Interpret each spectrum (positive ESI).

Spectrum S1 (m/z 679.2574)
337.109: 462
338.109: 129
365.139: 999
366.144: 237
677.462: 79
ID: Formula candidates: C31H44NaO15+ 0.10. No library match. Retention time: 520 s.

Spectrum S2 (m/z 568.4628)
102.092: 59 C5H12NO+
123.119: 216 C9H15+
311.297: 258 C20H39O2+
312.302: 44
328.325: 45 C20H42NO2+
368.356: 999 C23H46NO2+
369.360: 302
394.373: 61 C25H48NO2+
568.462: 333 C33H62NO6+ (precursor)
ID: C33H62NO6+; most likely C33H61NO6 as [M+H]+. No structure assigned. Retention time: 522 s.
Candidates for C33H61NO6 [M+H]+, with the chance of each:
  CCCCCCCCCCCCCCCCCC(=O)OCCN1C(C)(C)CC(OC(=O)CCC(=O)O)CC1(C)C (in silico), p=0.22
  something else, p=0.78

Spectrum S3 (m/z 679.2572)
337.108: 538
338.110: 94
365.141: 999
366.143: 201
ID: Formula candidates: C40H39O10+ 0.25. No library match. Retention time: 522 s.

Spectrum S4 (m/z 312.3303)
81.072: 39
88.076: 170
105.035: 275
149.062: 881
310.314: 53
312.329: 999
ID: Composition C20H42NO+; not identified further. A better scan would help confirm this. Retention time: 535 s.

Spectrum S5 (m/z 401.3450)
95.087: 195 C7H11+
109.103: 116 C8H13+
135.118: 123 C10H15+
147.118: 108 C11H15+
175.113: 176 C12H15O+
365.324: 152 C27H41+
366.327: 108
383.335: 344 C27H43O+
399.312: 527
401.345: 999 C27H45O2+ (precursor)
ID: Composition C27H45O2+; not identified further. A better scan would help confirm this. Retention time: 538 s.

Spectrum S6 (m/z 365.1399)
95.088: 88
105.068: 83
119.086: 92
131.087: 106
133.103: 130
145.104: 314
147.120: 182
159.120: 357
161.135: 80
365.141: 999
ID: Ion formula probably C20H22NaO5+. A better scan would help confirm this. Retention time: 527 s.

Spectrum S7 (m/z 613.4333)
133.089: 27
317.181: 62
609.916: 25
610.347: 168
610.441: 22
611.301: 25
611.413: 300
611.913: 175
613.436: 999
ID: Composition C32H62NaO9+; not identified further. Another ion of the same compound would help confirm this. Retention time: 514 s.

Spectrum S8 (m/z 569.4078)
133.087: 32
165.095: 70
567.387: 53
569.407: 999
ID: Composition C30H58NaO8+; not identified further. Another ion of the same compound would help confirm this. Retention time: 516 s.

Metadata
Organism or sample type: Homo sapiens
Acquired on: maXis
Preparation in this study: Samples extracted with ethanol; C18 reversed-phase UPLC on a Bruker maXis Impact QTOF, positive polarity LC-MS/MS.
This injection: material: feces; clinical group: healthy late preterm infant; method: C18 RP-UPLC maXis Impact positive mode
